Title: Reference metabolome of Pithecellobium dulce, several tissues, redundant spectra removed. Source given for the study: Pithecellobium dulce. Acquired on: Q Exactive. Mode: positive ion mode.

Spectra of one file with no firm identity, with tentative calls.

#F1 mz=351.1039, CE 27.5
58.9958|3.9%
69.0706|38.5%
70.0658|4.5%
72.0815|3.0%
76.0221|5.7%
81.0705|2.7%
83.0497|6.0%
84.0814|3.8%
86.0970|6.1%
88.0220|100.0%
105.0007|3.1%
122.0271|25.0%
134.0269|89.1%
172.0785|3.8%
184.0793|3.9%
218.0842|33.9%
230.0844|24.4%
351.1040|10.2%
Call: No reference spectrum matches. Candidate ion formulas, none certain: C13H23N2O5S2+ 0.17. By mass alone: 86.0970 C5H12N+, 83.0497 C5H7O+, 69.0706 C5H9+.

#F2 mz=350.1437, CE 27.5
65.0393|5.7% "C5H5+"
69.0341|2.8%
69.9975|2.8%
70.0656|3.0%
83.0495|3.0%
84.0815|3.4%
85.0289|11.8% "C4H5O2+"
93.0337|2.6%
97.0288|3.4%
111.0442|27.1% "C6H7O2+"
127.0386|2.4%
130.0862|2.6%
131.0894|2.2%
139.0387|64.6% "C7H7O3+"
145.0491|2.2%
171.0649|100.0% "C8H11O4+"
Call: [M+NH4]+ of C14H20O9; a weak lead is COc1ccc(O)c(OC2OC(CO)C(O)C(O)C2O)c1OC or something close to it. (p = 0.51).
Possible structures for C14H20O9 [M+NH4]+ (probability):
- Koaburaside, COc1cc(OC2OC(CO)C(O)C(O)C2O)cc(OC)c1O (0.23)
- Leonuriside A, COc1cc(O)cc(OC)c1OC1OC(CO)C(O)C(O)C1O (0.10)
- COc1ccc(O)c(OC2OC(CO)C(O)C(O)C2O)c1OC (0.05)
- other (0.62)

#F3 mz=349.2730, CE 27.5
55.0550|3.7% "C4H7+"
67.0549|3.5% "C5H7+"
69.0705|6.7% "C5H9+"
81.0704|6.0% "C6H9+"
83.0860|2.8% "C6H11+"
93.0702|3.8% "C7H9+"
95.0858|6.2% "C7H11+"
107.0856|3.7% "C8H11+"
109.0649|10.1% "C7H9O+"
109.1014|2.9% "C8H13+"
121.1012|2.9% "C9H13+"
123.0804|51.9% "C8H11O+"
135.0803|3.7% "C9H11O+"
137.0960|2.8% "C9H13O+"
179.1427|21.8% "C12H19O+"
293.2104|12.5% "C18H29O3+ (loss of C4H8)"
331.2625|2.7% "C22H35O2+ (loss of H2O)"
349.2729|100.0% "C22H37O3+ precursor"
Call: [M+H]+ of C22H36O3; a weak lead is 12,15-Epoxy-13,14-dimethyleicosa-10,12,14-trienoic acid, CCCCCc1oc(C=CCCCCCCCCC(=O)O)c(C)c1C or something close to it. (p = 0.53).
Possible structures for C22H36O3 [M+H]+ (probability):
- 12,15-Epoxy-13,14-dimethyleicosa-10,12,14-trienoic acid, CCCCCc1oc(C=CCCCCCCCCC(=O)O)c(C)c1C (0.53)
- other (0.47)

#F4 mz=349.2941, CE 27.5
57.0706|95.0% "C4H9+"
59.0499|17.9% "C3H7O+"
69.0706|2.7%
69.9095|2.4%
71.0862|100.0% "C5H11+"
83.0862|2.9%
85.1017|90.9% "C6H13+"
89.0601|23.4%
99.1171|10.3% "C7H15+"
103.0757|2.3%
123.0806|3.9%
133.0858|17.1%
141.1636|7.6% "C10H21+"
151.0963|12.1% "C6H15O4+"
179.1428|6.0% "C12H19O+"
195.1221|2.6%
199.2053|6.0% "C13H27O+"
Call: [M+H]+ of C19H40O5; a weak lead is 2-[2-[2-(2-undecoxyethoxy)ethoxy]ethoxy]ethanol, CCCCCCCCCCCOCCOCCOCCOCCO or something close to it. (p = 0.68).
Possible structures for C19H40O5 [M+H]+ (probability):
- 2-[2-[2-(2-undecoxyethoxy)ethoxy]ethoxy]ethanol, CCCCCCCCCCCOCCOCCOCCOCCO (0.68)
- other (0.32)

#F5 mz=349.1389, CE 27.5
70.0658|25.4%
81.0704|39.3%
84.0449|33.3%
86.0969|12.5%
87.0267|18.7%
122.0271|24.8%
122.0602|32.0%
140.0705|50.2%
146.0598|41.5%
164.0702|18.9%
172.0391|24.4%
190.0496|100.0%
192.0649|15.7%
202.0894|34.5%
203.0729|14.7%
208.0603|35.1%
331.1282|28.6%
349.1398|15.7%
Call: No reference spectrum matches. Candidate ion formulas, none certain: C17H21N2O6+ 0.84. Top candidate: [M+H]+ of C17H20N2O6. Assuming C17H21N2O6+: fragments: 331.1282 C17H19N2O5+, 208.0603 C10H10NO4+, 192.0649 C10H10NO3+, 190.0496 C10H8NO3+, 172.0391 C10H6NO2+, 164.0702 C9H10NO2+, 146.0598 C9H8NO+, 140.0705 C7H10NO2+, 122.0602 C7H8NO+, 86.0969 C5H12N+, 84.0449 C4H6NO+, 81.0704 C6H9+, 70.0658 C4H8N+. Neutral losses: H2O to 331.1282, C8H13NO5 to 146.0598.

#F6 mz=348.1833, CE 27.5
70.0659|5.3% "C4H8N+"
71.0498|22.2% "C4H7O+"
85.0654|9.8% "C5H9O+"
95.0859|5.6% "C7H11+"
99.0444|82.0% "C5H7O2+"
107.0859|12.1% "C8H11+"
109.1014|7.3% "C8H13+"
121.1013|6.7% "C9H13+"
123.0804|18.0% "C8H11O+"
123.1168|8.8% "C9H15+"
133.1011|9.1% "C10H13+"
151.1116|5.9% "C10H15O+"
169.1223|12.7% "C10H17O2+"
173.1316|5.0%
183.1378|20.0% "C11H19O2+"
209.1533|9.8% "C13H21O2+"
227.1638|100.0% "C13H23O3+"
228.1018|8.2%
Call: Ion formula probably C16H30NO5S+. (p = 0.81)

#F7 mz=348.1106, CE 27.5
84.0814|5.4% "C5H10N+"
86.0969|12.5% "C5H12N+"
103.0546|5.8% "C8H7+"
121.0649|13.6% "C8H9O+"
131.0488|5.6% "C9H7O+"
136.0614|8.4% "C4H10NO4+"
137.0594|8.6% "C8H9O2+"
144.0653|8.3% "C6H10NO3+"
149.0595|14.9% "C9H9O2+"
150.0551|6.3% "C8H8NO2+"
167.0701|100.0% "C9H11O3+"
168.0649|10.0% "C8H10NO3+"
177.0544|38.0% "C10H9O3+"
186.0766|8.4% "C8H12NO4+"
189.0870|7.5%
209.0806|33.0% "C11H13O4+"
217.0812|6.9%
227.0910|51.9% "C11H15O5+"
Call: Ion C14H22NO7S+, likely [M+H]+ of C14H21NO7S; structure open. (p = 0.79).
Possible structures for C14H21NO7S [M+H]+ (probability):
- COc1cc(C(SCC(N)C(=O)O)C(O)CO)cc(OC)c1O (in silico) (0.11)
- other (0.89)

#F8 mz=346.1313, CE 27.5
58.9958|9.0% "C2H3S+"
76.0221|19.2% "C2H6NS+"
86.0969|14.5% "C5H12N+"
91.0546|9.4% "C7H7+"
95.0859|7.3% "C7H11+"
105.0008|8.6% "C3H5O2S+"
105.0702|43.1% "C8H9+"
119.0856|14.2% "C9H11+"
122.0271|100.0% "C3H8NO2S+"
133.1011|45.1% "C10H13+"
151.0752|25.8% "C9H11O2+"
161.0959|17.4% "C11H13O+"
163.1115|30.5% "C11H15O+"
179.1064|34.4% "C11H15O2+"
187.1439|19.7%
189.0909|20.7% "C12H13O2+"
207.1012|13.7% "C12H15O3+"
215.1391|8.4%
Call: Ion C15H24NO6S+, likely [M+H]+ of C15H23NO6S; structure open. Likely class: Carboxylic acids and derivatives. (p = 0.84)

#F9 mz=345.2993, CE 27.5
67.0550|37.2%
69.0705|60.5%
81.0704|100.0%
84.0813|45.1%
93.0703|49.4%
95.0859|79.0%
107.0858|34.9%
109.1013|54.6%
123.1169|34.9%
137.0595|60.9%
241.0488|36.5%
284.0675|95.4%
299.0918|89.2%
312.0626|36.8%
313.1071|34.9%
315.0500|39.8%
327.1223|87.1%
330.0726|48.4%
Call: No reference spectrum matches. No confident formula. By mass alone: 123.1169 C9H15+, 109.1013 C8H13+, 107.0858 C8H11+, 95.0859 C7H11+, 93.0703 C7H9+, 84.0813 C5H10N+, 81.0704 C6H9+, 69.0705 C5H9+. Possible markers: 84.0813 (lysine or pipecolate immonium).

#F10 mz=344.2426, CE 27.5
57.0342|26.8% "C3H5O+"
67.0549|20.1% "C5H7+"
79.0546|9.3% "C6H7+"
81.0705|18.0% "C6H9+"
85.0654|21.7% "C5H9O+"
93.0704|11.9% "C7H9+"
95.0496|33.9% "C6H7O+"
95.0859|12.4% "C7H11+"
105.0701|10.0% "C8H9+"
113.0599|100.0% "C6H9O2+"
137.0594|13.8% "C8H9O2+"
172.0392|10.3%
204.0657|12.3%
273.1841|10.7%
291.1946|23.7% "C18H27O3+ (loss of 2 H2O + NH3)"
299.0916|21.8%
313.1071|14.4%
327.1223|19.7%
Call: Ion C18H34NO5+, likely [M+NH4]+ of C18H30O5; structure open. (p = 0.86)

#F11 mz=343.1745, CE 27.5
69.0342|12.7% "C4H5O+"
81.0704|8.4% "C6H9+"
83.0496|5.4% "C5H7O+"
85.0289|30.9% "C4H5O2+"
93.0704|9.0% "C7H9+"
95.0495|20.6% "C6H7O+"
97.0287|9.0% "C5H5O2+"
105.0702|8.7% "C8H9+"
107.0857|10.1% "C8H11+"
119.0858|4.6% "C9H11+"
121.1012|11.0% "C9H13+"
125.0597|14.2% "C7H9O2+"
127.0389|8.2% "C6H7O3+"
135.1170|6.0% "C10H15+"
145.0494|8.2% "C6H9O4+"
145.1010|19.7% "C11H13+"
163.1115|100.0% "C11H15O+"
181.1221|17.9% "C11H17O2+"
Call: Ion C17H27O7+, likely [M+H]+ of C17H26O7; structure open. (p = 0.75).
Possible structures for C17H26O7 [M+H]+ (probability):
- Jasmolone glucoside, CCC=CCC1=C(C)C(OC2OC(CO)C(O)C(O)C2O)CC1=O (0.13)
- other (0.87)

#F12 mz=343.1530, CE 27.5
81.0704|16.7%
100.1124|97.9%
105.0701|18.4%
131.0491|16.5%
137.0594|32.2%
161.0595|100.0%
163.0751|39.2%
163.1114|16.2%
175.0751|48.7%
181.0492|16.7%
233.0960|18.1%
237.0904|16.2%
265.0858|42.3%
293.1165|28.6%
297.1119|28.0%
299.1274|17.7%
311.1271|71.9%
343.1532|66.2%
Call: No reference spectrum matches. No confident formula. Neutral losses: CH4O to 311.1271, C2H6O to 297.1119. By mass alone: 105.0701 C8H9+, 100.1124 C6H14N+, 81.0704 C6H9+.

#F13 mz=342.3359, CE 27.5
55.0550|2.3%
57.0707|18.0% "C4H9+"
62.0608|2.2%
67.0550|2.3%
69.0706|3.0%
71.0862|10.7% "C5H11+"
81.0705|2.9%
83.0860|2.5%
85.1016|4.1% "C6H13+"
95.0859|3.7%
174.1851|3.1%
230.2473|2.9%
283.2626|100.0% "C18H35O2+ (loss of C3H9N)"
284.2661|3.0%
342.3354|53.1% "C21H44NO2+ precursor"
Call: Likely hexadecanoylcholine, CCCCCCCCCCCCCCCC(=O)OCC[N+](C)(C)C or a close isomer (C21H44NO2, [M]+). Likely class: Organonitrogen compounds. (p = 0.71).
Possible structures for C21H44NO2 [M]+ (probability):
- hexadecanoylcholine, CCCCCCCCCCCCCCCC(=O)OCC[N+](C)(C)C (0.71)
- other (0.29)

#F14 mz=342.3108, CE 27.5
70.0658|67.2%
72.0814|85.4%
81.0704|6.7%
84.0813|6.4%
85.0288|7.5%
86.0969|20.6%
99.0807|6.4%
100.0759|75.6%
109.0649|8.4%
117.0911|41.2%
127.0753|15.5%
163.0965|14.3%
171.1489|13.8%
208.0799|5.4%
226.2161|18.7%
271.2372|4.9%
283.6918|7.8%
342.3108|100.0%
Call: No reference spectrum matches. Candidate ion formulas, none certain: C19H40N3O2+ 0.50. Top candidate: [M+H]+ of C19H39N3O2. Assuming C19H40N3O2+: fragment formulas: 226.2161 C14H28NO+, 171.1489 C9H19N2O+, 127.0753 C7H11O2+, 117.0911 C6H13O2+, 109.0649 C7H9O+, 100.0759 C5H10NO+, 99.0807 C6H11O+, 86.0969 C5H12N+, 85.0288 C4H5O2+, 84.0813 C5H10N+, 81.0704 C6H9+, 72.0814 C4H10N+, 70.0658 C4H8N+.

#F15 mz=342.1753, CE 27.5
70.0658|67.5%
71.0862|4.5% "C5H11+"
72.0814|68.5%
81.0704|12.9% "C6H9+"
85.0289|12.7% "C4H5O2+"
86.0969|22.9%
99.0807|19.9% "C6H11O+"
100.0760|61.3%
109.0650|17.1% "C7H9O+"
117.0911|100.0% "C6H13O2+"
124.0393|5.0%
127.0753|39.7% "C7H11O2+"
163.0962|36.8% "C7H15O4+"
171.1489|10.8%
183.1488|5.2%
226.2160|17.0%
271.2378|5.9%
283.6916|11.1%
Call: Ion formula probably C13H28NO9+. (p = 0.51)

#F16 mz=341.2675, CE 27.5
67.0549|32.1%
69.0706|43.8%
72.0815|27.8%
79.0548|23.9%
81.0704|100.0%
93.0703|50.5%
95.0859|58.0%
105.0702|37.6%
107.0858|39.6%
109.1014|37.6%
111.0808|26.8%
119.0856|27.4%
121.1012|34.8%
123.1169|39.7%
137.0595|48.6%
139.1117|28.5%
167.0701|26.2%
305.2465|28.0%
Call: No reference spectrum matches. No confident formula. Neutral losses: 2 H2O to 305.2465. By mass alone: 139.1117 C9H15O+, 123.1169 C9H15+, 121.1012 C9H13+, 119.0856 C9H11+, 111.0808 C7H11O+, 109.1014 C8H13+, 107.0858 C8H11+, 105.0702 C8H9+, 95.0859 C7H11+, 93.0703 C7H9+, 81.0704 C6H9+, 79.0548 C6H7+, 72.0815 C4H10N+, 69.0706 C5H9+, 67.0549 C5H7+.

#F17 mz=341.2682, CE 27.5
67.0549|30.4% "C5H7+"
69.0706|32.2% "C5H9+"
81.0705|100.0% "C6H9+"
93.0703|70.3% "C7H9+"
95.0496|30.8% "C6H7O+"
95.0860|76.9% "C7H11+"
105.0702|25.9% "C8H9+"
107.0858|31.8% "C8H11+"
109.1014|39.2% "C8H13+"
111.0807|36.4% "C7H11O+"
121.1012|31.4% "C9H13+"
123.1169|40.3% "C9H15+"
137.0596|85.0% "C8H9O2+"
137.1323|53.4% "C10H17+"
147.1167|25.1% "C11H15+"
265.0853|49.8%
305.2465|24.0%
309.1117|82.1%
Call: Ion C20H37O4+, likely [M+H]+ of C20H36O4; structure open. (p = 0.75)

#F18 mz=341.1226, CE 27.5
68.0502|13.1%
72.0814|25.9%
81.0340|16.8% "C5H5O+"
85.0289|10.8% "C4H5O2+"
91.0545|15.0% "C7H7+"
99.0444|13.1% "C5H7O2+"
100.0760|17.6%
103.0393|18.5% "C4H7O3+"
109.0286|39.3% "C6H5O2+"
109.0649|10.9% "C7H9O+"
119.0492|18.9% "C8H7O+"
137.0595|100.0% "C8H9O2+"
147.0438|58.5% "C9H7O2+"
179.0341|16.9% "C9H7O4+"
179.0698|55.0% "C10H11O3+"
197.0806|15.1% "C10H13O4+"
207.0761|73.2%
323.1227|25.8%
Call: Ion formula probably C16H21O8+. (p = 0.82)

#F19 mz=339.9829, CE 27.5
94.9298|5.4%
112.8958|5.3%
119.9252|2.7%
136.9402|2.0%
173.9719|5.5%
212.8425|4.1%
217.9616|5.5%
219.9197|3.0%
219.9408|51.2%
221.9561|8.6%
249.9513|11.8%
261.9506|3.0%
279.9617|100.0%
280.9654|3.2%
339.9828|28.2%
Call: Reads as inorganic or metal-containing ion. (p = 0.80)

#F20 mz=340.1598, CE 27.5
69.0342|39.6% "C4H5O+"
70.0659|21.5%
72.0814|87.4%
81.0341|23.9% "C5H5O+"
81.0705|18.7% "C6H9+"
84.0814|21.0%
85.0289|100.0% "C4H5O2+"
87.0082|45.6% "C3H3O3+"
97.0288|34.3% "C5H5O2+"
100.0760|45.0%
105.0185|91.7% "C3H5O4+"
107.0857|21.5% "C8H11+"
109.0286|24.4% "C6H5O2+"
127.0390|82.4% "C6H7O3+"
137.0595|24.9% "C8H9O2+"
145.0493|39.2% "C6H9O4+"
184.1694|26.0% "C11H22NO+"
231.0497|28.0%
Call: Ion formula probably C13H26NO9+. (p = 0.59)

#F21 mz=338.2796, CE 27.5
70.0658|8.5% "C4H8N+"
72.0814|100.0% "C4H10N+"
79.0548|8.7% "C6H7+"
84.0814|10.6% "C5H10N+"
91.0546|10.0% "C7H7+"
100.0760|86.6% "C5H10NO+"
119.0493|22.5% "C8H7O+"
120.0809|10.9% "C8H10N+"
136.0757|6.6% "C8H10NO+"
147.0439|92.3% "C9H7O2+"
163.0388|28.0%
164.0705|6.0% "C9H10NO2+"
171.1490|18.5% "C9H19N2O+"
177.0541|7.5%
203.0336|36.7%
222.1850|12.3% "C14H24NO+"
320.2692|28.3% "C19H34N3O+ (loss of H2O)"
338.2796|80.9% "C19H36N3O2+ precursor"
Call: Ion C19H36N3O2+, likely [M+H]+ of C19H35N3O2; structure open. (p = 0.82)

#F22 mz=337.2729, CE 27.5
55.0550|24.3% "C4H7+"
57.0343|16.4% "C3H5O+"
67.0549|50.2% "C5H7+"
69.0706|28.7% "C5H9+"
79.0548|12.3% "C6H7+"
81.0704|51.1% "C6H9+"
83.0860|15.8% "C6H11+"
91.0547|8.3% "C7H7+"
93.0702|13.5% "C7H9+"
95.0859|40.4% "C7H11+"
97.1014|6.7% "C7H13+"
105.0701|6.3% "C8H9+"
107.0857|7.5% "C8H11+"
109.1014|15.5% "C8H13+"
119.0856|5.0% "C9H11+"
121.1013|5.4% "C9H13+"
123.1169|6.1% "C9H15+"
337.2730|100.0% "C21H37O3+ precursor"
Call: Probably MG 18:2, C21H38O4, as [M+H-H2O]+. (p = 0.70)

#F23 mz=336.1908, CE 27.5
70.0658|9.0% "C4H8N+"
86.0969|100.0% "C5H12N+"
93.0703|2.0%
103.0545|2.1%
120.0808|69.0% "C8H10N+"
137.0594|2.2%
143.1177|90.3% "C7H15N2O+"
166.0861|40.2% "C9H12NO2+"
171.1125|28.0% "C8H15N2O2+"
177.1022|5.5% "C10H13N2O+"
205.0969|2.7%
Call: [M+H]+ of C17H25N3O4; a weak lead is Gly-Leu-Phe, CC(C)CC(NC(=O)CN)C(=O)NC(Cc1ccccc1)C(=O)O or something close to it. (p = 0.51).
Possible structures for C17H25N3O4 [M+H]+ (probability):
- Gly-Leu-Phe, CC(C)CC(NC(=O)CN)C(=O)NC(Cc1ccccc1)C(=O)O (0.29)
- Gly-Phe-Leu, CC(C)CC(NC(=O)C(Cc1ccccc1)NC(=O)CN)C(=O)O (0.05)
- Gly-Phe-Ile, CCC(C)C(NC(=O)C(Cc1ccccc1)NC(=O)CN)C(=O)O (0.05)
- Gly-Ile-Phe, CCC(C)C(NC(=O)CN)C(=O)NC(Cc1ccccc1)C(=O)O (0.05)
- other (0.56)

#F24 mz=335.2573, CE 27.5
55.0550|17.0% "C4H7+"
57.0343|13.7% "C3H5O+"
67.0549|67.4% "C5H7+"
69.0705|13.5% "C5H9+"
79.0548|26.8% "C6H7+"
81.0704|58.2% "C6H9+"
91.0546|13.9% "C7H7+"
93.0703|35.1% "C7H9+"
95.0859|53.9% "C7H11+"
105.0700|7.4% "C8H9+"
107.0857|18.2% "C8H11+"
109.1013|19.9% "C8H13+"
119.0859|8.1% "C9H11+"
121.1011|13.9% "C9H13+"
123.1170|8.3% "C9H15+"
133.1012|7.9% "C10H13+"
135.1167|10.8% "C10H15+"
335.2575|100.0% "C21H35O3+ precursor"
Call: A weak lead: MG 18:3, C21H36O4, [M+H-H2O]+. (p = 0.60)

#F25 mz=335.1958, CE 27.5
70.0658|2.5%
73.0290|2.4%
84.0448|2.1%
86.0969|40.0% "C5H12N+"
103.0544|2.3%
120.0808|100.0% "C8H10N+"
121.0649|4.6% "C8H9O+"
126.0549|3.0%
128.1070|15.0% "C7H14NO+"
138.0551|2.8%
156.1017|4.0% "C8H14NO2+"
163.0753|2.9%
180.1016|63.1% "C10H14NO2+"
229.2351|2.2%
273.2611|7.2%
Call: [M+H]+ of C18H26N2O4; a weak lead is COC(=O)C(Cc1ccccc1)NC(=O)C(CC(C)C)NC(C)=O or something close to it. Likely class: Carboxylic acids and derivatives. (p = 0.62).
Possible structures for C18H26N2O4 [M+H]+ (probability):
- COC(=O)C(Cc1ccccc1)NC(=O)C(CC(C)C)NC(C)=O (0.62)
- other (0.38)
